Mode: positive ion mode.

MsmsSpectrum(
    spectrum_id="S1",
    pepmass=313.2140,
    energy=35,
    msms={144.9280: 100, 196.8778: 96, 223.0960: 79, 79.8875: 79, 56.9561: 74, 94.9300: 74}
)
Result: The ion is C16H34KO3+. Another ion of the same compound would help confirm this. Some main peaks are unassigned, so the spectrum may be mixed. Retention time: 7.7 min.

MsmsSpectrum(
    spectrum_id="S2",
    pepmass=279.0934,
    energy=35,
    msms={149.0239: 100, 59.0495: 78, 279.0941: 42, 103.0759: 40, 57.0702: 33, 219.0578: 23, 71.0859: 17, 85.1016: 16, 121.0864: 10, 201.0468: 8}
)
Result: Best ion formula, uncertain: C18H16OP+. The spectrum may be mixed. Retention time: 7.8 min.

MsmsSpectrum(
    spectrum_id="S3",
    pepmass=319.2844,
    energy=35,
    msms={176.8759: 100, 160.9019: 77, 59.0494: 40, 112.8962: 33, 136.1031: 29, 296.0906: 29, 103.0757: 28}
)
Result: Best ion formula, uncertain: C18H39O4+. Another ion of the same compound would help confirm this. Some main peaks are unassigned, so the spectrum may be mixed. Retention time: 7.8 min.

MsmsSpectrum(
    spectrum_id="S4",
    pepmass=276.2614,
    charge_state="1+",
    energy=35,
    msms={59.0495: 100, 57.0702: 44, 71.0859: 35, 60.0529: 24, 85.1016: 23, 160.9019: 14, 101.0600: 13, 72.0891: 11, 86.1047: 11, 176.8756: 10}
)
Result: C16H35O3+; most likely C16H34O3 as [M+H]+. No structure assigned. What was isolated is the M+1 isotope of that ion. Retention time: 7.8 min.

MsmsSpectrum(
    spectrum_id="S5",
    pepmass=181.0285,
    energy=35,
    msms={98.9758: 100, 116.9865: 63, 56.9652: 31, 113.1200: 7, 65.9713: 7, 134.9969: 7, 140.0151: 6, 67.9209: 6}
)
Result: Reads as inorganic or metal-containing ion. The spectrum may be mixed. Retention time: 7.8 min.

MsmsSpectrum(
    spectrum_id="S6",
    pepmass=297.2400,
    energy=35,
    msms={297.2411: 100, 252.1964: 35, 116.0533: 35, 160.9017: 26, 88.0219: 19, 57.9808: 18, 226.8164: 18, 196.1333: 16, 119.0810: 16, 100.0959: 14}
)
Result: The ion is C16H34NaO3+. Another ion of the same compound would help confirm this. Some main peaks are unassigned, so the spectrum may be mixed. Retention time: 7.8 min.

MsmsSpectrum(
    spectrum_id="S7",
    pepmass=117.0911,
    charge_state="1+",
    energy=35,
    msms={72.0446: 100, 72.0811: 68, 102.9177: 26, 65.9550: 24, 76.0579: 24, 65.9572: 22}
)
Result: C6H13O2+; most likely C6H12O2 as [M+H]+. No structure assigned. Some main peaks are unassigned, so the spectrum may be mixed. Retention time: 7.8 min.

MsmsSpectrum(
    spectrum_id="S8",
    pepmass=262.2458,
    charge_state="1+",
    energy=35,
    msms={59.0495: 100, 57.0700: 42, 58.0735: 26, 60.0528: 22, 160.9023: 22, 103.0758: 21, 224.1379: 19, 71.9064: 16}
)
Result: C15H33O3+; most likely C15H32O3 as [M+H]+. No structure assigned. Class: Organooxygen compounds. What was isolated is the M+1 isotope of that ion. Retention time: 7.8 min.

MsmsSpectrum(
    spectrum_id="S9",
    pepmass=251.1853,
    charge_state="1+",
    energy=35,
    msms={59.0495: (100, "C3H7O+"), 57.0337: (22, "C3H5O+"), 176.8757: 9, 112.8961: 7, 117.0916: (6, "C6H13O2+"), 94.9300: 5, 185.1762: 5, 168.7999: 4}
)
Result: [M+H]+ of C12H26O5; best candidate, uncertain: Tetrapropylene glycol, CC(O)COC(C)COC(C)COC(C)CO. Class: Organooxygen compounds. Retention time: 7.8 min.
Possible structures for C12H26O5 [M+H]+ (probability): Tetrapropylene glycol, CC(O)COC(C)COC(C)COC(C)CO (0.53) | CC(O)COC(C)COCC(C)OCC(C)O (0.06) | 1-[2-[2-(2-hydroxypropoxy)propoxy]propoxy]propan-2-ol, CC(O)COCC(C)OCC(C)OCC(C)O (0.05) | CC(O)COCC(C)OC(C)COCC(C)O (0.05) | 3-[3-[3-(3-hydroxypropoxy)propoxy]propoxy]propan-1-ol, OCCCOCCCOCCCOCCCO (0.05) | other (0.26)

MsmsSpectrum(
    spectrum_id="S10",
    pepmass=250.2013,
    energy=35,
    msms={57.0339: (100, "C3H5O+"), 59.0495: (32, "C3H7O+"), 157.1227: (19, "C9H17O2+ loss of C3H11NO2"), 94.9299: 9, 233.1761: (8, "C12H25O4+ loss of NH3"), 51.9564: 7, 115.8554: 7, 112.8830: 6, 236.8807: 6, 195.0565: 6}
)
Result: Best ion formula, uncertain: C12H28NO4+. Retention time: 7.8 min.
Possible structures for C12H24O4 [M+NH4]+ (probability): C=CCOCC(C)OCC(C)OCC(C)O (0.31) | 2-[2-(2-prop-2-enoxypropoxy)propoxy]propan-1-ol, C=CCOC(C)COC(C)COC(C)CO (0.05) | other (0.64)

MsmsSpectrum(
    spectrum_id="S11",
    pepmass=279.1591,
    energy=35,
    msms={149.0240: (100, "C8H5O3+"), 59.0495: (51, "C3H7O+"), 103.0759: (34, "C5H11O2+"), 57.0703: (31, "C4H9+"), 71.0860: (18, "C5H11+"), 219.0573: 18, 85.1015: (9, "C6H13+"), 201.0470: 9, 104.0791: 8, 60.0528: 7}
)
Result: C16H23O4+; most likely C16H22O4 as [M+H]+. No structure assigned. Class: Benzene and substituted derivatives. The spectrum may be mixed. Retention time: 7.8 min.
Possible structures for C16H22O4 [M+H]+ (probability): Octyl hydrogen phthalate, CCCCCCCCOC(=O)c1ccccc1C(=O)O (0.21) | Diisobutyl phthalate, CC(C)COC(=O)c1ccccc1C(=O)OCC(C)C (0.08) | Dibutyl phthalate, CCCCOC(=O)c1ccccc1C(=O)OCCCC (0.07) | other (0.64)

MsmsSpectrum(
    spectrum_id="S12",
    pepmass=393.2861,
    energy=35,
    msms={376.2608: (100, "C21H34N3O3+ loss of NH3"), 302.1873: 9, 176.8758: 8, 209.1295: (8, "C11H17N2O2+"), 160.9020: 6, 58.8919: 6, 57.0123: 5, 193.9477: 5, 165.0628: 5, 292.2010: 5}
)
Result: [M+NH4]+ of C21H33N3O3; best candidate, uncertain: CC(C)(C)C(=O)Nc1cc(NC(=O)C(C)(C)C)cc(NC(=O)C(C)(C)C)c1. Class: Benzene and substituted derivatives. A better scan would help confirm this. Retention time: 7.8 min.
Possible structures for C21H33N3O3 [M+NH4]+ (probability): CC(C)(C)C(=O)Nc1cc(NC(=O)C(C)(C)C)cc(NC(=O)C(C)(C)C)c1 (0.55) | other (0.45)

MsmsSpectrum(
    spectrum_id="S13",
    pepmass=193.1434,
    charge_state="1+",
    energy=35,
    msms={59.0496: (100, "C3H7O+"), 57.0337: (5, "C3H5O+"), 98.9899: 4, 89.1023: 3, 173.1308: 3}
)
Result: C9H21O4+; most likely C9H20O4 as [M+H]+. No structure assigned. Retention time: 7.8 min.
Possible structures for C9H20O4 [M+H]+ (probability): 2-[2-(2-hydroxypropoxy)propoxy]propan-1-ol, CC(O)COC(C)COC(C)CO (0.30) | CC(CO)OCCCOCCCO (in silico) (0.03) | other (0.67)

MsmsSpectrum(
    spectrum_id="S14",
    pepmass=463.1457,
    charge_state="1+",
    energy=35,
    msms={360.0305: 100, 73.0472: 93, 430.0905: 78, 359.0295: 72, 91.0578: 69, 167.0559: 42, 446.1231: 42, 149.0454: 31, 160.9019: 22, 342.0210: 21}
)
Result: Reads as siloxane background ion. Retention time: 7.8 min.

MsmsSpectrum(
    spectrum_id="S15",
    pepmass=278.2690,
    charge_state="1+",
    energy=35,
    msms={59.0495: (100, "C3H7O+"), 103.0758: (62, "C5H11O2+"), 71.0859: (31, "C5H11+"), 57.0702: (29, "C4H9+"), 85.1016: (26, "C6H13+"), 121.0865: (13, "C5H13O3+"), 149.0239: 8, 219.0577: 4, 160.9019: 3, 201.0472: 3}
)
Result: [M+NH4]+ of C15H32O3; a weak lead is 1-[2-(2-methoxyethoxy)ethoxy]decane, CCCCCCCCCCOCCOCCOC or something close to it. Class: Organooxygen compounds. Retention time: 7.8 min.
Possible structures for C15H32O3 [M+NH4]+ (probability): 1-[2-(2-methoxyethoxy)ethoxy]decane, CCCCCCCCCCOCCOCCOC (0.52) | 2-(1-decoxypropan-2-yloxy)ethanol, CCCCCCCCCCOCC(C)OCCO (0.04) | other (0.44)

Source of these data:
Organism: Vibrio cholerae
Instrument: Thermo Fusion Orbitrap
Sample metadata: material: bacterial cells; method: hilic pos; strain: N16961 background; sample source: Bacterial origin; factor: mutanat
Project: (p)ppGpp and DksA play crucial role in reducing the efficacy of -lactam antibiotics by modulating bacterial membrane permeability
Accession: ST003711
